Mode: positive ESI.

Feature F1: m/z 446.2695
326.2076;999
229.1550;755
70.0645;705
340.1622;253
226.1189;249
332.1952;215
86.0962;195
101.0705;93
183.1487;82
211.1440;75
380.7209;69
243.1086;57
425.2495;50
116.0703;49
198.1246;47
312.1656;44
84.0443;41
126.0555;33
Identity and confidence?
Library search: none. Formula: undetermined. By mass alone: 101.0705 C4H9N2O+, 86.0962 C5H12N+. Often a marker: 86.0962 (leucine or isoleucine immonium); isomers are possible. RT 341 s.

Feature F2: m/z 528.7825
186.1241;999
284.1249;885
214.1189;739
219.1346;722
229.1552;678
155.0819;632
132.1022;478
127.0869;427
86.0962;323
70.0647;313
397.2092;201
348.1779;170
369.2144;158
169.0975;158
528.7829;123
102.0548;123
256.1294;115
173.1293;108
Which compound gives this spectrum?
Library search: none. Formula: undetermined. By mass alone: 169.0975 C8H13N2O2+, 155.0819 C7H11N2O2+, 132.1022 C6H14NO2+, 127.0869 C6H11N2O+, 102.0548 C4H8NO2+, 86.0962 C5H12N+. Often a marker: 86.0962 (leucine or isoleucine immonium); isomers are possible. RT 356 s.

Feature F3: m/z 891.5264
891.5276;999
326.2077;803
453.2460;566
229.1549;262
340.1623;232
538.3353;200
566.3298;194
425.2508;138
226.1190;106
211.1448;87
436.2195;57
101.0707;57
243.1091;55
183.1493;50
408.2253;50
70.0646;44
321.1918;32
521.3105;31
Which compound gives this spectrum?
[M+H]+ of C42H70N10O11; a weak lead is CCC(C)C(NC(=O)C(CC(N)=O)NC(=O)C(CCC(N)=O)NC(=O)C1CCCN1C(=O)C(N)CC(C)C)C(=O)N1CCCC1C(=O)N1CCCC1C(=O)NC(CC(C)C)C(=O)O or something close to it. Confidence 0.51. RT 341 s.
Structure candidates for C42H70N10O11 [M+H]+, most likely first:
- CCC(C)C(NC(=O)C(CC(N)=O)NC(=O)C(CCC(N)=O)NC(=O)C1CCCN1C(=O)C(N)CC(C)C)C(=O)N1CCCC1C(=O)N1CCCC1C(=O)NC(CC(C)C)C(=O)O, p=13%
- none of these, p=87%
Fragment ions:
- 70.0646 = C4H8N+
- 101.0707 = C4H9N2O+
- 183.1493 = C10H19N2O+
- 211.1448 = C11H19N2O2+
- 226.1190 = C10H16N3O3+
- 229.1549 = C11H21N2O3+
- 243.1091 = C9H15N4O4+
- 326.2077 = C16H28N3O4+
- 425.2508 = C19H33N6O5+
- 538.3353 = C25H44N7O6+
- 891.5276 = precursor

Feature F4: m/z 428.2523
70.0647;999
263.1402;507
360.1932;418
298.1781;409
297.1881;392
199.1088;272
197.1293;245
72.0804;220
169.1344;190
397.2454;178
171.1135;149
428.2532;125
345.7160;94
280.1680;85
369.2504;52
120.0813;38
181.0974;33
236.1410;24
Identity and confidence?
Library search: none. Formula: undetermined. By mass alone: 72.0804 C4H10N+, 70.0647 C4H8N+. Often a marker: 70.0647 (proline immonium); isomers are possible. RT 371 s.

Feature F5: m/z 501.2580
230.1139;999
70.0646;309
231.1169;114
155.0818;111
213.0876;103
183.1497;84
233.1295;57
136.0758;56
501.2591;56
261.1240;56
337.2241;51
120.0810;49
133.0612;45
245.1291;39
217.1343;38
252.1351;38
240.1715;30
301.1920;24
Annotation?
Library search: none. Formula: undetermined. By mass alone: 155.0818 C7H11N2O2+, 136.0758 C8H10NO+. RT 346 s.

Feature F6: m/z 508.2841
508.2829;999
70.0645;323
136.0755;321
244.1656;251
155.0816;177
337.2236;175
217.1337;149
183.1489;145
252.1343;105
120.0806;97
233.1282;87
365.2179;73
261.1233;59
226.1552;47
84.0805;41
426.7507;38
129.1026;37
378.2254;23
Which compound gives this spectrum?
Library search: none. Formula: undetermined. By mass alone: 155.0816 C7H11N2O2+, 136.0755 C8H10NO+, 129.1026 C6H13N2O+, 120.0806 C8H10N+, 84.0805 C5H10N+. Often a marker: 136.0755 (tyrosine immonium), 120.0806 (phenylalanine immonium); isomers are possible. RT 313 s.

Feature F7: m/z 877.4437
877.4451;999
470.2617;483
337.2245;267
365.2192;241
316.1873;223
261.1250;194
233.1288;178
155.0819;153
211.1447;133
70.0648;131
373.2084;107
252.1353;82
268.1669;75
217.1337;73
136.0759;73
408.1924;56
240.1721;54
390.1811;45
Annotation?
Likely formula C44H60N8O11 ([M+H]+, ion C44H61N8O11+). Confidence 0.72. RT 346 s.
Fragment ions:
- 70.0648 = C4H8N+
- 136.0759 = C8H10NO+
- 155.0819 = C7H11N2O2+
- 211.1447 = C11H19N2O2+
- 217.1337 = C13H17N2O+
- 233.1288 = C13H17N2O2+
- 252.1353 = C12H18N3O3+
- 268.1669 = C15H24O4+•
- 373.2084 = C16H29N4O6+
- 390.1811 = C23H24N3O3+
- 470.2617 = C21H36N5O7+
- 877.4451 = precursor

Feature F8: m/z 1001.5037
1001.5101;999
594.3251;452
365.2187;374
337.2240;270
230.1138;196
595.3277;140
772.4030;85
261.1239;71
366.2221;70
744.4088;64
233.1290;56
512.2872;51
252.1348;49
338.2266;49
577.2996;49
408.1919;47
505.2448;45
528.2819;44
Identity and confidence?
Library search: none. Formula: undetermined. RT 353 s.

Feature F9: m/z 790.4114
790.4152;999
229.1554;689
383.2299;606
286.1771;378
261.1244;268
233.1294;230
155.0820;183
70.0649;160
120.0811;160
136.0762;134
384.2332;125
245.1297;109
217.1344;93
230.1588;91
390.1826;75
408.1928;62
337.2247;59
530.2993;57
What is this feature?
Likely CCC(C)C(NC(=O)C1CCCN1C(=O)CNC(=O)C1CCCN1C(=O)C(Cc1ccccc1)NC(=O)C1CCCN1C(=O)C(N)Cc1ccc(O)cc1)C(=O)O or a close isomer (C41H55N7O9, [M+H]+). Confidence 0.73. RT 369 s.
Structure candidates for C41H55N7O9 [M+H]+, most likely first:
- CCC(C)C(NC(=O)C1CCCN1C(=O)CNC(=O)C1CCCN1C(=O)C(Cc1ccccc1)NC(=O)C1CCCN1C(=O)C(N)Cc1ccc(O)cc1)C(=O)O, p=73%
- none of these, p=27%
Fragment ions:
- 70.0649 = C4H8N+
- 120.0811 = C8H10N+
- 136.0762 = C8H10NO+
- 155.0820 = C7H11N2O2+
- 217.1344 = C13H17N2O+
- 229.1554 = C11H21N2O3+
- 233.1294 = C13H17N2O2+
- 261.1244 = C14H17N2O3+
- 383.2299 = C18H31N4O5+
- 390.1826 = C25H26O4+•
- 790.4152 = precursor

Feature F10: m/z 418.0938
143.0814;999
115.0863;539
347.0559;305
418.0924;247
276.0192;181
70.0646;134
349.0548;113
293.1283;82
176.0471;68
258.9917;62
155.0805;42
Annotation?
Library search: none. Formula: undetermined. By mass alone: 143.0814 C6H11N2O2+, 115.0863 C5H11N2O+. RT 326 s.

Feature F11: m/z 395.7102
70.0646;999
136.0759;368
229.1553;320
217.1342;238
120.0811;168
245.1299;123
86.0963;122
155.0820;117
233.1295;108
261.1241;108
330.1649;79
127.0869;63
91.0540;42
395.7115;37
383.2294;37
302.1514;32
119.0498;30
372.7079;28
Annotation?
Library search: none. Formula: undetermined. By mass alone: 155.0820 C7H11N2O2+, 136.0759 C8H10NO+, 127.0869 C6H11N2O+, 120.0811 C8H10N+, 86.0963 C5H12N+. Often a marker: 136.0759 (tyrosine immonium), 120.0811 (phenylalanine immonium); isomers are possible. RT 367 s.

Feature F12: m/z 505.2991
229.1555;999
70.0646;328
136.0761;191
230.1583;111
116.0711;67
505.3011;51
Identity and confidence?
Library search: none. Formula: undetermined. By mass alone: 136.0761 C8H10NO+, 116.0711 C5H10NO2+. Often a marker: 136.0761 (tyrosine immonium); isomers are possible. RT 344 s.

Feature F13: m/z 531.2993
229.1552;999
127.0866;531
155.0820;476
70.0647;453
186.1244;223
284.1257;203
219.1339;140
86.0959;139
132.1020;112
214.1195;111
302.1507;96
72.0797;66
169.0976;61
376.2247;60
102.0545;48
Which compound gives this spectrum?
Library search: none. Formula: undetermined. By mass alone: 169.0976 C8H13N2O2+, 155.0820 C7H11N2O2+, 132.1020 C6H14NO2+, 127.0866 C6H11N2O+, 70.0647 C4H8N+. Often a marker: 70.0647 (proline immonium); isomers are possible. RT 355 s.

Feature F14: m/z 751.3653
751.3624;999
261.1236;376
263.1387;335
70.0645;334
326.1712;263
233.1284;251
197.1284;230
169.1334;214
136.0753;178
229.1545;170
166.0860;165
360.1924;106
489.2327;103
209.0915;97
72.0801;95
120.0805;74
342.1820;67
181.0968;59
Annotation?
Likely CC(C)C(NC(=O)C1CCCN1C(=O)C(N)Cc1ccc(O)cc1)C(=O)NC(CCC(=O)O)C(=O)N1CCCC1C(=O)NC(Cc1ccccc1)C(=O)O or a close isomer (C38H50N6O10, [M+H]+). Confidence 0.71. RT 327 s.
Structure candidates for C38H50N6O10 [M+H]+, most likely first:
- CC(C)C(NC(=O)C1CCCN1C(=O)C(N)Cc1ccc(O)cc1)C(=O)NC(CCC(=O)O)C(=O)N1CCCC1C(=O)NC(Cc1ccccc1)C(=O)O, p=71%
- CC(C)C(NC(=O)C(N)Cc1ccc(O)cc1)C(=O)N1CCCC1C(=O)NC(CCC(=O)O)C(=O)N1CCCC1C(=O)NC(Cc1ccccc1)C(=O)O, p=4%
- none of these, p=25%
Fragment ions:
- 70.0645 = C4H8N+
- 72.0801 = C4H10N+
- 120.0805 = C8H10N+
- 136.0753 = C8H10NO+
- 166.0860 = C9H12NO2+
- 169.1334 = C9H17N2O+
- 181.0968 = C9H13N2O2+
- 197.1284 = C10H17N2O2+
- 209.0915 = C10H13N2O3+
- 229.1545 = C11H21N2O3+
- 233.1284 = C13H17N2O2+
- 261.1236 = C14H17N2O3+
- 263.1387 = C14H19N2O3+
- 326.1712 = C15H24N3O5+
- 342.1820 = C19H24N3O3+
- 360.1924 = C19H26N3O4+
- 489.2327 = C21H35N3O10+•
- 751.3624 = precursor

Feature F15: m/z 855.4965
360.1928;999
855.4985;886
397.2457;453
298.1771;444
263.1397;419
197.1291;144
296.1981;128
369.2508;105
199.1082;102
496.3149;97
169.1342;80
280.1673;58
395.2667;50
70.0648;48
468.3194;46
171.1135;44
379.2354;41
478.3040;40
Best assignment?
[M+H]+ of C43H66N8O10; a weak lead is CC(C)C(NC(=O)C(NC(=O)C1CCCN1C(=O)C(N)C(C)O)C(C)C)C(=O)NC(C(=O)N1CCCC1C(=O)N1CCCC1C(=O)NC(Cc1ccccc1)C(=O)O)C(C)C or something close to it. Likely class: Polypeptides. Confidence 0.64. RT 370 s.
Structure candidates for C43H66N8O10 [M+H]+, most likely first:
- CC(C)C(NC(=O)C(NC(=O)C1CCCN1C(=O)C(N)C(C)O)C(C)C)C(=O)NC(C(=O)N1CCCC1C(=O)N1CCCC1C(=O)NC(Cc1ccccc1)C(=O)O)C(C)C, p=64%
- none of these, p=36%
Fragment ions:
- 70.0648 = C4H8N+
- 169.1342 = C9H17N2O+
- 171.1135 = C8H15N2O2+
- 197.1291 = C10H17N2O2+
- 199.1082 = C9H15N2O3+
- 263.1397 = C14H19N2O3+
- 296.1981 = C17H28O4+•
- 379.2354 = C20H27N8+
- 395.2667 = C21H31N8+
- 855.4985 = precursor

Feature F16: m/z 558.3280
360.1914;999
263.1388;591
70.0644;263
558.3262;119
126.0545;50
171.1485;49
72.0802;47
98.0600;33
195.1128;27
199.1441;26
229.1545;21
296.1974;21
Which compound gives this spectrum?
[M+H]+ of C29H43N5O6; a weak lead is CC(C)C(N)C(=O)NC(C(=O)N1CCCC1C(=O)N1CCCC1C(=O)NC(Cc1ccccc1)C(=O)O)C(C)C or something close to it. Likely class: Polypeptides. Confidence 0.53. RT 310 s.
Structure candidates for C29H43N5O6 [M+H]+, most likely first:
- CC(C)C(N)C(=O)NC(C(=O)N1CCCC1C(=O)N1CCCC1C(=O)NC(Cc1ccccc1)C(=O)O)C(C)C, p=46%
- none of these, p=54%
Fragment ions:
- 70.0644 = C4H8N+
- 72.0802 = C4H10N+
- 126.0545 = C6H8NO2+
- 171.1485 = C9H19N2O+
- 263.1388 = C14H19N2O3+
- 360.1914 = C19H26N3O4+
- 558.3262 = precursor

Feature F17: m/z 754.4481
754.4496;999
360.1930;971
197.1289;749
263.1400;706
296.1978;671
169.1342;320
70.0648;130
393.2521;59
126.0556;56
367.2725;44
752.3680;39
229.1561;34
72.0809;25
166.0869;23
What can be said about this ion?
Likely formula C39H59N7O8 ([M+H]+, ion C39H60N7O8+). Likely class: Polypeptides. Confidence 0.89. RT 369 s.
Structure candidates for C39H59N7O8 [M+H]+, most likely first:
- CC(C)C(N)C(=O)N1CCCC1C(=O)NC(C(=O)NC(C(=O)N1CCCC1C(=O)N1CCCC1C(=O)NC(Cc1ccccc1)C(=O)O)C(C)C)C(C)C (in silico), p=12%
- none of these, p=88%
Fragment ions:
- 70.0648 = C4H8N+
- 126.0556 = C6H8NO2+
- 169.1342 = C9H17N2O+
- 197.1289 = C10H17N2O2+
- 263.1400 = C14H19N2O3+
- 296.1978 = C15H26N3O3+
- 754.4496 = precursor

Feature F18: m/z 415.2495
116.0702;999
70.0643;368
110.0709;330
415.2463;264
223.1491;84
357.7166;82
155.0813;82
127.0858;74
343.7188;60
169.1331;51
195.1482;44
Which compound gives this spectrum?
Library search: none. Formula: undetermined. By mass alone: 155.0813 C7H11N2O2+, 116.0702 C5H10NO2+, 110.0709 C5H8N3+. Often a marker: 110.0709 (histidine immonium); isomers are possible. RT 329 s.

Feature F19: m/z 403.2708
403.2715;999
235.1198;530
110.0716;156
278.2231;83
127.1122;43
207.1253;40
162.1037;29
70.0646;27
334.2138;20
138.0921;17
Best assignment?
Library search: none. Candidate ion formulas, none certain: C22H35N4O3+ (score 0.26, explains 82%). By mass alone: 127.1122 C8H15O+, 110.0716 C5H8N3+. Often a marker: 110.0716 (histidine immonium); isomers are possible. RT 421 s.

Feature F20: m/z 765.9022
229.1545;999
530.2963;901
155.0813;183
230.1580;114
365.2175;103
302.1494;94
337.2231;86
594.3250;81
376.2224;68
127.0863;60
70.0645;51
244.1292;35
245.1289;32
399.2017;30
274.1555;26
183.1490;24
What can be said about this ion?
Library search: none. Formula: undetermined. By mass alone: 155.0813 C7H11N2O2+, 127.0863 C6H11N2O+. RT 334 s.

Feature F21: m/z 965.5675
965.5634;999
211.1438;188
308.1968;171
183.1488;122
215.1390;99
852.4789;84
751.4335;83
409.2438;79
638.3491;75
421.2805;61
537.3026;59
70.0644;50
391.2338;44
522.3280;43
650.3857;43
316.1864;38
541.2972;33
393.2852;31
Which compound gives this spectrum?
[M+H]+ of C45H76N10O13; a weak lead is CCC(C)C(N)C(=O)N1CCCC1C(=O)N1CCCC1C(=O)NC(CC(C)C)C(=O)NC(C(=O)NC(CCC(N)=O)C(=O)NC(C(=O)N1CCCC1C(=O)NC(C(=O)O)C(C)C)C(C)O)C(C)O or something close to it. Likely class: Polypeptides. Confidence 0.51. RT 324 s.
Structure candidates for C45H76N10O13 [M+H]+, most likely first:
- CCC(C)C(N)C(=O)N1CCCC1C(=O)N1CCCC1C(=O)NC(CC(C)C)C(=O)NC(C(=O)NC(CCC(N)=O)C(=O)NC(C(=O)N1CCCC1C(=O)NC(C(=O)O)C(C)C)C(C)O)C(C)O, p=51%
- none of these, p=49%
Fragment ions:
- 70.0644 = C4H8N+
- 183.1488 = C10H19N2O+
- 211.1438 = C11H19N2O2+
- 215.1390 = C10H19N2O3+
- 308.1968 = C16H26N3O3+
- 316.1864 = C14H26N3O5+
- 751.4335 = C35H59N8O10+
- 965.5634 = precursor

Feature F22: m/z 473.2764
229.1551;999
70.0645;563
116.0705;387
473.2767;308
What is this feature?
Ion formula probably C25H37N4O5+. Confidence 0.53. RT 344 s.
Structure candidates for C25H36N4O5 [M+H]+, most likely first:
- Ile-Phe-Pro-Pro, CCC(C)C(N)C(=O)NC(Cc1ccccc1)C(=O)N1CCCC1C(=O)N1CCCC1C(=O)O, p=13%
- none of these, p=87%
Fragment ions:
- 70.0645 = C4H8N+
- 116.0705 = C5H10NO2+
- 229.1551 = C11H21N2O3+
- 473.2767 = precursor

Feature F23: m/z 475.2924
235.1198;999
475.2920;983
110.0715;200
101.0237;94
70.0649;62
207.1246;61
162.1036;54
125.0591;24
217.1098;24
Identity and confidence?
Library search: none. Formula: undetermined. By mass alone: 110.0715 C5H8N3+, 101.0237 C4H5O3+, 70.0649 C4H8N+. Often a marker: 110.0715 (histidine immonium); isomers are possible. RT 395 s.

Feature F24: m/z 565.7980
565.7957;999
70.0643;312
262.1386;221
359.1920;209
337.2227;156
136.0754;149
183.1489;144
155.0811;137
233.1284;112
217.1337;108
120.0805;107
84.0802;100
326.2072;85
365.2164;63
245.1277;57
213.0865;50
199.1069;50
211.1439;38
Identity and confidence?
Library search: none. Formula: undetermined. By mass alone: 136.0754 C8H10NO+, 120.0805 C8H10N+. Often a marker: 136.0754 (tyrosine immonium), 120.0805 (phenylalanine immonium); isomers are possible. RT 331 s.

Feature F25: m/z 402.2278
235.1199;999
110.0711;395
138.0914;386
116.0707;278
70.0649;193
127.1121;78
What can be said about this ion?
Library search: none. Formula: undetermined. By mass alone: 138.0914 C8H12NO+, 127.1121 C8H15O+, 116.0707 C5H10NO2+, 110.0711 C5H8N3+, 70.0649 C4H8N+. Often a marker: 110.0711 (histidine immonium), 70.0649 (proline immonium); isomers are possible. RT 416 s.

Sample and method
Source: Burkholderia thailandensis
Mass spectrometer: impact II
Preparation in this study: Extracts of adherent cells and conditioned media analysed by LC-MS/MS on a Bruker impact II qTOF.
Study design: Murine airway epithelial LA-4 cells and RAW264.7 macrophages were exposed to Burkholderia thailandensis at two multiplicities of infection and sampled at several times after exposure. Cell extracts and conditioned media were profiled by LC-MS/MS, alongside bacterial monocultures and unexposed cells.
This injection: strain: E264; material: bacterial culture extract
Title: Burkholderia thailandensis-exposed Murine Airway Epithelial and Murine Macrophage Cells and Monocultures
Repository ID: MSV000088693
